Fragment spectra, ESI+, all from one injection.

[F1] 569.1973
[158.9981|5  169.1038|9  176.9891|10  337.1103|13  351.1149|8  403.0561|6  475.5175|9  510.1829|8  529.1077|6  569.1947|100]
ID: Best ion formula, uncertain: C28H34NaO11+. This ion alone may not settle the call. tR 4.1 min.

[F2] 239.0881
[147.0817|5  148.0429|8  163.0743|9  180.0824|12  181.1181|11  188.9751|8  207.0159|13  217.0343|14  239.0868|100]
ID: The ion is C10H16NaO5+. This ion alone may not settle the call. tR 2.9 min.

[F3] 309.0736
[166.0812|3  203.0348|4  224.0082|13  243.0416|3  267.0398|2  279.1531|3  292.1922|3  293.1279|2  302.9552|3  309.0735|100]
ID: Best ion formula, uncertain: C16H14NaO5+. tR 4.7 min.

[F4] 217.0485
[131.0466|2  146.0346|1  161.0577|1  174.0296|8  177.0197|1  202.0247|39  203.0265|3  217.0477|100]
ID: Tentatively Isobergaptene, COc1cc2occc2c2oc(=O)ccc12 or a related isomer (C12H8O4, [M+H]+). Class: Coumarins and derivatives. A better scan would help confirm this. Estimated probability 0.62. tR 4.4 min.
Structure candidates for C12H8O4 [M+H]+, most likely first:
  Bergapten, COc1c2ccoc2cc2oc(=O)ccc12, p=0.30
  2-methoxyfuro[3,2-g]chromen-5-one, COc1cc2cc3c(=O)ccoc3cc2o1, p=0.05
  4-methoxyfuro[2,3-f]chromen-7-one, COc1cc2oc(=O)ccc2c2occc12, p=0.04
  Isobergaptene, COc1cc2occc2c2oc(=O)ccc12, p=0.03
  2-methoxyfuro[3,2-g]chromen-7-one, COc1cc2cc3ccc(=O)oc3cc2o1, p=0.03
  something else, p=0.55

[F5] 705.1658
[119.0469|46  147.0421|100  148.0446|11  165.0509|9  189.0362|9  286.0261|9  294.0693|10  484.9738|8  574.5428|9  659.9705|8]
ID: Best ion formula, uncertain: C30H34NaO18+. This ion alone may not settle the call. Estimated probability 0.84. tR 3.0 min.
Annotated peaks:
  119.0469 = C6H8NaO+
  147.0421 = C7H8NaO2+
  165.0509 = C7H10NaO3+
  189.0362 = C5H10NaO6+

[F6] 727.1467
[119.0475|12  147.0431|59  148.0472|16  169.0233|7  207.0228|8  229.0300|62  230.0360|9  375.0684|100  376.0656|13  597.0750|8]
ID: Best ion formula, uncertain: C32H32NaO18+. Estimated probability 0.84. tR 2.9 min.
Annotated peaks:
  147.0431 = C9H7O2+
  229.0300 = C7H10NaO7+
  597.0750 = C24H21O18+

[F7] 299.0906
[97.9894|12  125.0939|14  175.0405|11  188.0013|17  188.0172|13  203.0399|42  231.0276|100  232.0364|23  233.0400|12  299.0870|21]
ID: The ion is C17H15O5+. tR 5.1 min.

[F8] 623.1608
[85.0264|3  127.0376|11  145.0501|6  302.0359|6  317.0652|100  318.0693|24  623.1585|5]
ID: Tentatively COc1cc(-c2oc3cc(O)cc(O)c3c(=O)c2OC2OC(COC(=O)CC(C)(O)CC(=O)O)C(O)C(O)C2O)ccc1O or a related isomer (C28H30O16, [M+H]+). Estimated probability 0.54. tR 3.0 min.
Structure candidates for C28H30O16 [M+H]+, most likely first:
  COc1cc(-c2oc3cc(O)cc(O)c3c(=O)c2OC2OC(COC(=O)CC(C)(O)CC(=O)O)C(O)C(O)C2O)ccc1O, p=0.54
  something else, p=0.46
Annotated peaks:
  127.0376 = C6H7O3+
  145.0501 = C6H9O4+
  317.0652 = C16H13O7+
  623.1585 = precursor

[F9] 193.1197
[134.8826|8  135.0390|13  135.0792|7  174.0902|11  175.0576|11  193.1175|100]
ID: Best ion formula, uncertain: C10H18NaO2+. tR 3.3 min.

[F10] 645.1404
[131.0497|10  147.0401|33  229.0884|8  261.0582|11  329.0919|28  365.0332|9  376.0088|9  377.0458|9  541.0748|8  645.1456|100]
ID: Tentatively COc1cc(-c2oc3cc(O)cc(O)c3c(=O)c2OC2OC(COC(=O)CC(C)(O)CC(=O)O)C(O)C(O)C2O)ccc1O or a related isomer (C28H30O16, [M+Na]+). A better scan would help confirm this. Estimated probability 0.50. tR 3.0 min.
Annotated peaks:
  131.0497 = C9H7O+
  147.0401 = C7H8NaO2+
  377.0458 = C15H14NaO10+
  645.1456 = precursor

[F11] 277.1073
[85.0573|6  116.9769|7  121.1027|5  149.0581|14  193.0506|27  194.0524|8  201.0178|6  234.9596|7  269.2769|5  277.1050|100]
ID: Ion C15H17O5+, likely [M+H]+ of C15H16O5; structure open. tR 5.0 min.

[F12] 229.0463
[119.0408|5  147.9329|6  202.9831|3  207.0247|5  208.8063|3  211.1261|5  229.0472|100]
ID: The ion is C11H10NaO4+. This ion alone may not settle the call. tR 4.2 min.

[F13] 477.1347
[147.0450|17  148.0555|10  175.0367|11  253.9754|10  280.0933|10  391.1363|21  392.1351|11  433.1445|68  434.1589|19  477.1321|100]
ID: Ion C21H26NaO11+, likely [M+Na]+ of C21H26O11; structure open. This ion alone may not settle the call. Estimated probability 0.80. tR 3.0 min.
Annotated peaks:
  147.0450 = C9H7O2+
  175.0367 = C8H8NaO3+
  391.1363 = C18H24NaO8+ (loss of C3H2O3)
  433.1445 = C20H26NaO9+ (loss of CO2)
  477.1321 = precursor

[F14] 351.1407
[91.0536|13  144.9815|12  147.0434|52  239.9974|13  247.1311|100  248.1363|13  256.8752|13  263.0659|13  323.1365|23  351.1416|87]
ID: Best ion formula, uncertain: C16H24NaO7+. Estimated probability 0.53. tR 3.1 min.
Annotated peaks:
  91.0536 = C7H7+
  147.0434 = C9H7O2+
  351.1416 = precursor

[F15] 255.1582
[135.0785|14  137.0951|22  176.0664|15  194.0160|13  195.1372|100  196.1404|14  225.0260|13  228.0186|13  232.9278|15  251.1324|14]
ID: Best ion formula, uncertain: C14H23O4+. This spectrum alone may not be enough to confirm it. Some main peaks are unassigned, so the spectrum may be mixed. tR 4.9 min.

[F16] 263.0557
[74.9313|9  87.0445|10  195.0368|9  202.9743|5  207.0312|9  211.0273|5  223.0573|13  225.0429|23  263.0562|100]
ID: Reads as siloxane background ion. A better scan would help confirm this. Estimated probability 0.93. tR 4.8 min.

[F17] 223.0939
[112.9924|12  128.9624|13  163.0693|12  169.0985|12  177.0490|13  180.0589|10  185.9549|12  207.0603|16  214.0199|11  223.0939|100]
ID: The ion is C10H16NaO4+. This ion alone may not settle the call. tR 4.7 min.

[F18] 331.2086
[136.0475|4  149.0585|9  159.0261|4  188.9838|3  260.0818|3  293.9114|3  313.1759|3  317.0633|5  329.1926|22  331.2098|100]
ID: Best ion formula, uncertain: C15H32NaO6+. This ion alone may not settle the call. tR 3.0 min.

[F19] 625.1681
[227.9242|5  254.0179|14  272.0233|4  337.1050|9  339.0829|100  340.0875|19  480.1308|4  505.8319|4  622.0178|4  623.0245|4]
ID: Best ion formula, uncertain: C33H30NaO11+. Class: Coumarins and derivatives. Estimated probability 0.72. tR 5.1 min.
Structure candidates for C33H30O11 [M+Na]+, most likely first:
  COc1c2c(c(OCC3OC3(C)C)c3occc13)OC1(C=C2)OC(COc2c3ccoc3cc3oc(=O)ccc23)C(C)(C)O1, p=0.12
  C=C(C)C(COc1c2occc2c(OC)c2ccc(=O)oc12)OC(C)(C)C(O)COc1c2ccoc2cc2oc(=O)ccc12, p=0.07
  COc1c2ccoc2c(OCC2OC3(C=Cc4cc5ccoc5c(OCC5OC5(C)C)c4O3)OC2(C)C)c2oc(=O)ccc12 (in silico), p=0.03
  something else, p=0.78

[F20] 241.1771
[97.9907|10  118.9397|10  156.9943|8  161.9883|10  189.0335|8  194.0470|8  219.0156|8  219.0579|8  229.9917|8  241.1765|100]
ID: The ion is C12H26NaO3+. This ion alone may not settle the call. tR 3.7 min.

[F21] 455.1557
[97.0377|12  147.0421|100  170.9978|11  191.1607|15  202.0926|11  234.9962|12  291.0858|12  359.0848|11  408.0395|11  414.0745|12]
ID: The ion is C21H27O11+. A better scan would help confirm this. Some main peaks are unassigned, so the spectrum may be mixed. tR 3.1 min.

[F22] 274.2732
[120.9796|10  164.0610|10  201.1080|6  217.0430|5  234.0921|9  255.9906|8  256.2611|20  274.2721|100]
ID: Best ion formula, uncertain: C16H36NO2+. tR 5.4 min.

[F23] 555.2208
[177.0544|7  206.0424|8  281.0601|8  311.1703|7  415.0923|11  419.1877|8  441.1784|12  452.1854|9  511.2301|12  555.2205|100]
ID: Best ion formula, uncertain: C28H36NaO10+. A better scan would help confirm this. Estimated probability 0.75. tR 3.5 min.
Annotated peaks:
  177.0544 = C10H9O3+
  311.1703 = C13H27O8+
  511.2301 = C27H36NaO8+ (loss of CO2)
  555.2205 = precursor

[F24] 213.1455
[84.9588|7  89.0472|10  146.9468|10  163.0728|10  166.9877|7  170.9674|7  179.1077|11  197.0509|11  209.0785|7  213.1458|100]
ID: Best ion formula, uncertain: C10H22NaO3+. This ion alone may not settle the call. tR 3.8 min.

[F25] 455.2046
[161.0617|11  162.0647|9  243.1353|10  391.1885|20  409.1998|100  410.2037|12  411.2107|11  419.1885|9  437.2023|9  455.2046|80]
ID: Best ion formula, uncertain: C26H31O7+. A better scan would help confirm this. Estimated probability 0.85. tR 3.8 min.
Annotated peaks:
  243.1353 = C16H19O2+
  391.1885 = C25H27O4+ (loss of CH2O2 + H2O)
  409.1998 = C25H29O5+ (loss of CH2O2)
  455.2046 = precursor

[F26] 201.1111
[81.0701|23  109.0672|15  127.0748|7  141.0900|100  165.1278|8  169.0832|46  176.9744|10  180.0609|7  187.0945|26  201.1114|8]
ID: Ion C10H17O4+, likely [M+H]+ of C10H16O4; structure open. A better scan would help confirm this. Estimated probability 0.84. tR 4.6 min.
Structure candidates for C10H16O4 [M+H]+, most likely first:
  dimethyl cyclohexane-1,1-dicarboxylate, COC(=O)C1(C(=O)OC)CCCCC1, p=0.06
  dimethyl cyclohexanedicarboxylate, COC(=O)C1CCC(C(=O)OC)CC1, p=0.06
  something else, p=0.88
Annotated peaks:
  81.0701 = C6H9+
  127.0748 = C7H11O2+ (loss of C3H6O2)
  141.0900 = C8H13O2+ (loss of C2H4O2)
  187.0945 = C9H15O4+ (loss of CH2)
  201.1114 = precursor

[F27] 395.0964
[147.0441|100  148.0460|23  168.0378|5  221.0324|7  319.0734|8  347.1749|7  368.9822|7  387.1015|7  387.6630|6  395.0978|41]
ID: Ion C18H19O10+, likely [M+H-H2O]+ of C18H20O11; structure open. A better scan would help confirm this. Estimated probability 0.78. tR 3.0 min.
Annotated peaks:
  147.0441 = C9H7O2+
  395.0978 = precursor

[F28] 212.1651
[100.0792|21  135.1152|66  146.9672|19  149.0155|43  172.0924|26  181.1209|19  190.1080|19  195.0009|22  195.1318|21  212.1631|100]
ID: Best ion formula, uncertain: C12H22NO2+. Some main peaks are unassigned, so the spectrum may be mixed. tR 4.0 min.

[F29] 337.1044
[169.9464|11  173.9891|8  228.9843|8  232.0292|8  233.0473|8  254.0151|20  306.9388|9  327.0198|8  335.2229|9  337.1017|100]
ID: Best ion formula, uncertain: C18H18NaO5+. tR 5.1 min.

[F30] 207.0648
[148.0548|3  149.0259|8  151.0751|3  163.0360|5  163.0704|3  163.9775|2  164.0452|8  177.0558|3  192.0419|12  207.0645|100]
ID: The ion is C11H11O4+. A better scan would help confirm this. tR 4.2 min.

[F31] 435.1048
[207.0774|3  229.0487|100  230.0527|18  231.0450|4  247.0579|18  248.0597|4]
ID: Best ion formula, uncertain: C22H20NaO8+. Estimated probability 0.69. tR 4.2 min.
Annotated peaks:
  229.0487 = C13H9O4+

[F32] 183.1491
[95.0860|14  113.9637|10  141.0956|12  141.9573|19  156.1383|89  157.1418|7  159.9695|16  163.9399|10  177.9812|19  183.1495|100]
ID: Ion C10H19N2O+, likely [M+H]+ of C10H18N2O; structure open. Estimated probability 0.88. tR 3.0 min.
Annotated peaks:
  95.0860 = C7H11+ (loss of C3H8N2O)
  156.1383 = C9H18NO+ (loss of HCN)
  183.1495 = precursor

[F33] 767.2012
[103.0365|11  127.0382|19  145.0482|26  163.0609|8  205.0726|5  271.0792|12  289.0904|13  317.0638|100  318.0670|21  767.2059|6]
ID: Ion C34H39O20+, likely [M+H]+ of C34H38O20; structure open. Estimated probability 0.84. tR 3.3 min.
Structure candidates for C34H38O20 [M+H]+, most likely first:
  COc1cc(-c2oc3cc(O)cc(O)c3c(=O)c2OC2OC(COC(=O)CC(C)(O)CC(=O)O)C(O)C(O)C2OC2OC(C)C(=O)C(O)C2O)ccc1O (in silico), p=0.11
  something else, p=0.89
Annotated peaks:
  127.0382 = C6H7O3+
  145.0482 = C6H9O4+
  163.0609 = C6H11O5+
  271.0792 = C12H15O7+
  289.0904 = C12H17O8+
  317.0638 = C16H13O7+
  767.2059 = precursor

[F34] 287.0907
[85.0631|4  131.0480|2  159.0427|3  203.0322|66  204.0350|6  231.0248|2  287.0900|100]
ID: Likely Oxypeucedanin, CC1(C)OC1COc1c2ccoc2cc2oc(=O)ccc12 (C16H14O5, [M+H]+). Estimated probability 0.85. tR 5.1 min.
Structure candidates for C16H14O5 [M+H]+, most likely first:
  Oxypeucedanin, CC1(C)OC1COc1c2ccoc2cc2oc(=O)ccc12, p=0.85
  Pabulenol, C=C(C)C(O)COc1c2ccoc2cc2oc(=O)ccc12, p=0.03
  something else, p=0.12
Annotated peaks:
  203.0322 = C11H7O4+ from *Oc1c2ccoc2cc2oc(=O)ccc12
  287.0900 = precursor

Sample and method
Sample origin: Citrus medica
Acquired on: maXis 4G
Extract: ethanol
Strain: Citron
Material: leaf
Title: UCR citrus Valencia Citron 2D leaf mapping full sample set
